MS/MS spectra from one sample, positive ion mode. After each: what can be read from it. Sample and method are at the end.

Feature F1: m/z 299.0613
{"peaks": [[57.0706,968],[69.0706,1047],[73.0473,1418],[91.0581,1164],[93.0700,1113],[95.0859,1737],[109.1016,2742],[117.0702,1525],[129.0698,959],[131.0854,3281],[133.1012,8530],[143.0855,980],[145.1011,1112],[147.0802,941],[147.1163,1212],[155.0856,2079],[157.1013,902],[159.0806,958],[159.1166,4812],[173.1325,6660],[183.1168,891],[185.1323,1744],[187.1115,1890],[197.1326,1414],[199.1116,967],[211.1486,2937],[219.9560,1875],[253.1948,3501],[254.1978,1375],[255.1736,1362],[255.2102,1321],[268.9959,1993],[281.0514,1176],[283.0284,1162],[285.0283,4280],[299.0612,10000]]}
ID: Neutral losses: H2O to 281.0514. Low-mass fragments fit 95.0859 C7H11+, 93.0700 C7H9+. RT 890 s.

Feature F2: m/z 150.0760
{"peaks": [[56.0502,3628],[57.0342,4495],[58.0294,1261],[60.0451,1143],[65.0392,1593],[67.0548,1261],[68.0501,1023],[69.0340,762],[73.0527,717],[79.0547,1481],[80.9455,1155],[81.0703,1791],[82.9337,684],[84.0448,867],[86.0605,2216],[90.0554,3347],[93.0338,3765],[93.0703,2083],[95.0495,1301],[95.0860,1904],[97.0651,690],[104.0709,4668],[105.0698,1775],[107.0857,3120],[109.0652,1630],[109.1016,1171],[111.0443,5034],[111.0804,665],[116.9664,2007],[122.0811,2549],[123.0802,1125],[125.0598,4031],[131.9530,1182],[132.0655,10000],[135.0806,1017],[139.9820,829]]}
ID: C5H12NO4+; most likely C5H11NO4 as [M+H]+. No structure assigned. RT 891 s.

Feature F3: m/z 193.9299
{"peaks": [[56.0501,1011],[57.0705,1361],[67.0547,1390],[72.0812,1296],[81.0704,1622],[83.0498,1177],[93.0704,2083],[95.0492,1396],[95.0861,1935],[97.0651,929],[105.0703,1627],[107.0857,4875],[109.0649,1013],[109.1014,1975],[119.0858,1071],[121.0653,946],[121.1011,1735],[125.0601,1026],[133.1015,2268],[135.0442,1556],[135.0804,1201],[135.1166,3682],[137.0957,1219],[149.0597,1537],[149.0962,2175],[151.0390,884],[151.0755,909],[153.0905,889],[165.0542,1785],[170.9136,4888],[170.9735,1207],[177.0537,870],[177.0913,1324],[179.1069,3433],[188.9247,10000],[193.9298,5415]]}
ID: Unknown. RT 887 s.

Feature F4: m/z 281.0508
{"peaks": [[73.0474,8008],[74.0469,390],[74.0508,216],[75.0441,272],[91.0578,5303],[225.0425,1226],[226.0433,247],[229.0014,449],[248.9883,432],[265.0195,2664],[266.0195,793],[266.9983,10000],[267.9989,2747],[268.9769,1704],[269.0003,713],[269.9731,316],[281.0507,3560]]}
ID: Likely siloxane background ion. RT 890 s.

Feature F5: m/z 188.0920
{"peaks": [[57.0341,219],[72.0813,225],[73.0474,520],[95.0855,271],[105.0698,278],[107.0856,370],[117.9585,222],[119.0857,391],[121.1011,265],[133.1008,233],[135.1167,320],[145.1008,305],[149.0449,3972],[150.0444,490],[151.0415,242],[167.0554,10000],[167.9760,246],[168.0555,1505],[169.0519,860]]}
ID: Likely siloxane background ion. RT 892 s.

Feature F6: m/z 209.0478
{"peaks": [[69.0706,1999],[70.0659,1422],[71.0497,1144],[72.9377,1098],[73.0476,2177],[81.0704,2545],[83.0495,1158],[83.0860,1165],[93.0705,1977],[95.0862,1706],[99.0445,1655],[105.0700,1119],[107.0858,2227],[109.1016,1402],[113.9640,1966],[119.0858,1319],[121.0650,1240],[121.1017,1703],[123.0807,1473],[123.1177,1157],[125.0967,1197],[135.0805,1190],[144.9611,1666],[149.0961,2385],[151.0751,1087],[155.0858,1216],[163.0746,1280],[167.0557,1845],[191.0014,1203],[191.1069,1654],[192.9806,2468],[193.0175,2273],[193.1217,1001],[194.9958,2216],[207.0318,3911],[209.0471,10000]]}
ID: Likely siloxane background ion. This scan alone may not settle the call. RT 890 s.

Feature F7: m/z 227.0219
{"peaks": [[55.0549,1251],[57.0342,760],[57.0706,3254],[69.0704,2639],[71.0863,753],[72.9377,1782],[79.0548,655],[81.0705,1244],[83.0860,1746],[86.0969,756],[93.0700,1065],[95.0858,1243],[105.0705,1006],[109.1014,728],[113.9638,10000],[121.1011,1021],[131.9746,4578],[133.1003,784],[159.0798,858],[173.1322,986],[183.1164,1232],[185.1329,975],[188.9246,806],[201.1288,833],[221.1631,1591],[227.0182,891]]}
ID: Low-mass fragments fit 79.0548 C6H7+, 69.0704 C5H9+, 55.0549 C4H7+. RT 888 s.

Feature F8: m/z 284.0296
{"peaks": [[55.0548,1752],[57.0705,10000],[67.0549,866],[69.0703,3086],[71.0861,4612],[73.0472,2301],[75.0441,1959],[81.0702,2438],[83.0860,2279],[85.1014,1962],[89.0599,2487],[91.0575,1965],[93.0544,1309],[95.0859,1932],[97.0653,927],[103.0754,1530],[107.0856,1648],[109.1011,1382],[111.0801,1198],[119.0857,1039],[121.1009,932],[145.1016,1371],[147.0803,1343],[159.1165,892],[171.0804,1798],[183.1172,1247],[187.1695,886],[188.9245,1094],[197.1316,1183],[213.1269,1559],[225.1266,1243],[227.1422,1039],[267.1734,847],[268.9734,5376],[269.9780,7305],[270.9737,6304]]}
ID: Low-mass fragments fit 93.0544 C3H9O3+, 83.0860 C6H11+, 81.0702 C6H9+, 75.0441 C3H7O2+, 71.0861 C5H11+, 69.0703 C5H9+, 67.0549 C5H7+, 57.0705 C4H9+, 55.0548 C4H7+. RT 888 s.

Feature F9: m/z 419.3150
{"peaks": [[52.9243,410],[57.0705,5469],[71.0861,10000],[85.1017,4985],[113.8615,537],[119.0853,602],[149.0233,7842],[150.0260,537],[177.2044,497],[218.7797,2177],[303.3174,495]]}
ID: C26H43O4+; most likely C26H42O4 as [M+H]+. No structure assigned. Likely class: Benzene and substituted derivatives. RT 888 s.
Peak formulas, by exact mass: 57.0705: C4H9+ | 71.0861: C5H11+ | 85.1017: C6H13+ | 119.0853: C9H11+ | 149.0233: C8H5O3+
Structure candidates for C26H42O4 [M+H]+, most likely first: 0.30 Diisononyl phthalate, CC(C)CCCCCCOC(=O)c1ccccc1C(=O)OCCCCCCC(C)C | 0.05 Bis(3,5,5-trimethylhexyl) phthalate, CC(CCOC(=O)c1ccccc1C(=O)OCCC(C)CC(C)(C)C)CC(C)(C)C | 0.03 bis(2,4-dimethylheptyl) benzene-1,2-dicarboxylate, CCCC(C)CC(C)COC(=O)c1ccccc1C(=O)OCC(C)CC(C)CCC | 0.62 none of these

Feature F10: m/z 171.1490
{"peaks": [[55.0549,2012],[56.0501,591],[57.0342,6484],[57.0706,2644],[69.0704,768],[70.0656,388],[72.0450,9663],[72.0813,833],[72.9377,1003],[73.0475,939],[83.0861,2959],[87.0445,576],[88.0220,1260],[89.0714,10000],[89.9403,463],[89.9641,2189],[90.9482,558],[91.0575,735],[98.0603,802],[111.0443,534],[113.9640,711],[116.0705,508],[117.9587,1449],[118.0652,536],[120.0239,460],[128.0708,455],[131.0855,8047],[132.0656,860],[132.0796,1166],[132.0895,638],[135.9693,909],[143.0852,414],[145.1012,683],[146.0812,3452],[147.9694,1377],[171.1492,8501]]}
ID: C9H19N2O+; most likely C9H18N2O as [M+H]+. No structure assigned. RT 891 s.
Peak formulas, by exact mass: 55.0549: C4H7+ | 56.0501: C3H6N+ | 57.0342: C3H5O+ | 57.0706: C4H9+ | 69.0704: C5H9+ | 72.0450: C3H6NO+ (loss of C6H13N) | 72.0813: C4H10N+ (loss of C5H9NO) | 83.0861: C6H11+ (loss of C3H8N2O) | 89.0714: C3H9N2O+ (loss of C6H10) | 98.0603: C5H8NO+ (loss of C4H11N) | 171.1492: C9H19N2O+ (precursor)

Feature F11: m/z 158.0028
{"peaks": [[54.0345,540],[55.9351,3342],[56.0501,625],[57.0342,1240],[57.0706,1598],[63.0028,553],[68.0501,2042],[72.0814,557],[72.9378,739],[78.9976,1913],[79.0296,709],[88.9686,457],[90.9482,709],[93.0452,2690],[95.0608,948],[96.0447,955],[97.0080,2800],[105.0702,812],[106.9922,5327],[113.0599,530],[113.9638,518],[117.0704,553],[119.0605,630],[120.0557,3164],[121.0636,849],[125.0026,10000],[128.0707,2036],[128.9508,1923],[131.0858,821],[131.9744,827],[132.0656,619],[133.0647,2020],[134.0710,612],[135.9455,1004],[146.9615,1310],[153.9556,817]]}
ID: Low-mass fragments fit 79.0296 C4H3N2+, 54.0345 C3H4N+. RT 892 s.

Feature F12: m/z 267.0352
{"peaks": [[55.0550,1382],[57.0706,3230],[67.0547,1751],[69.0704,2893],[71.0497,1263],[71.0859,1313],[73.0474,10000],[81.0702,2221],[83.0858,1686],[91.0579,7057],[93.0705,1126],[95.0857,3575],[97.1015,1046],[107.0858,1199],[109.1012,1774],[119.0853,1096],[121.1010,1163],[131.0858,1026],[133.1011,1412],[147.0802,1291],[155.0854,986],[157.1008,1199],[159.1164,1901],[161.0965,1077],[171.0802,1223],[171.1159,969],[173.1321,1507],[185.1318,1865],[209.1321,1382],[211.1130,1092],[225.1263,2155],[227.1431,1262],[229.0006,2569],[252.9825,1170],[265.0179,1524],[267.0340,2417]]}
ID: Unknown. RT 887 s.

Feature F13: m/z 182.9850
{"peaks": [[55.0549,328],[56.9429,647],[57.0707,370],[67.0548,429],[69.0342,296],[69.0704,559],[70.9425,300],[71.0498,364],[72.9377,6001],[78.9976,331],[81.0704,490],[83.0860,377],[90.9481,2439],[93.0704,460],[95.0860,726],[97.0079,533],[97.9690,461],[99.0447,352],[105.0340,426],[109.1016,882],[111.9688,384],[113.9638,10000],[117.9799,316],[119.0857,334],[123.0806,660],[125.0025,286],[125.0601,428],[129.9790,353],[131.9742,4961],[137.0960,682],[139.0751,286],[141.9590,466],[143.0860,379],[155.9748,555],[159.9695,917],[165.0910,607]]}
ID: Likely inorganic or metal-containing ion. This scan alone may not settle the call. RT 890 s.

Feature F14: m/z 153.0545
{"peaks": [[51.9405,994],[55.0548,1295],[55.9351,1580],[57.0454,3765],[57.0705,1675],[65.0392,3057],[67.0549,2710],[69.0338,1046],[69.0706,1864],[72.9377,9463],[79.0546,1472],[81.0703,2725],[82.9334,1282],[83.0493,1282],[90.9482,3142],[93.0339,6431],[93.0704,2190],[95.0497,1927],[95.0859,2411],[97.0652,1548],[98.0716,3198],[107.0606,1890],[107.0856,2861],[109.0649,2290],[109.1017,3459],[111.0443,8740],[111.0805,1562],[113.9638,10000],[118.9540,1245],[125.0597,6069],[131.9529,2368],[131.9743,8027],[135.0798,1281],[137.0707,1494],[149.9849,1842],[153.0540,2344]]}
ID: Composition C8H9O3+; not identified further. Much of the strong signal is not assigned to this ion. RT 891 s.

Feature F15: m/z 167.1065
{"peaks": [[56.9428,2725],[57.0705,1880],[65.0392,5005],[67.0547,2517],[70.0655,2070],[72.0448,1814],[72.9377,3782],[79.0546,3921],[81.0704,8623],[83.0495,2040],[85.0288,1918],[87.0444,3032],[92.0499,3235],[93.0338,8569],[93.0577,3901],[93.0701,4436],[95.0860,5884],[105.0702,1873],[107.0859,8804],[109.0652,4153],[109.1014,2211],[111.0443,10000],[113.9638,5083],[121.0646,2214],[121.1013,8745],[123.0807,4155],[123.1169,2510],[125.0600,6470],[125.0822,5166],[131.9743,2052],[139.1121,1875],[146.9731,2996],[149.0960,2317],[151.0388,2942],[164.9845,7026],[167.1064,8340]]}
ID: Neutral losses: C3H6 to 125.0600, CO2 to 123.1169, C4H8 to 111.0443, C2H4O2 to 107.0859. Low-mass fragments fit 139.1121 C9H15O+, 125.0600 C7H9O2+, 123.1169 C9H15+, 121.0646 C8H9O+, 111.0443 C6H7O2+, 109.1014 C8H13+, 109.0652 C7H9O+, 107.0859 C8H11+, 105.0702 C8H9+, 95.0860 C7H11+, 93.0701 C7H9+, 93.0338 C6H5O+, 92.0499 C6H6N+, 87.0444 C4H7O2+, 85.0288 C4H5O2+, 83.0495 C5H7O+, 81.0704 C6H9+, 79.0546 C6H7+, 67.0547 C5H7+, 65.0392 C5H5+. RT 889 s.

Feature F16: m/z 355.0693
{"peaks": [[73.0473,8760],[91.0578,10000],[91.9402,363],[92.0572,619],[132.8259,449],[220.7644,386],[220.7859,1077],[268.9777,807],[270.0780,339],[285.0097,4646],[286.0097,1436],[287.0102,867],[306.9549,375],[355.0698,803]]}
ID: Likely siloxane background ion. RT 888 s.

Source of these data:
Source given for the study: environmental samples
Acquired on: Q Exactive HF
Preparation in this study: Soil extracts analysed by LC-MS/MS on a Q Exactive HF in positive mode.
Setting: forest
Material: forest soil
Method: positive mode LC-MS/MS, Q Exactive HF
Data set: Tuebingen Forest Soil Meta-Metabolome
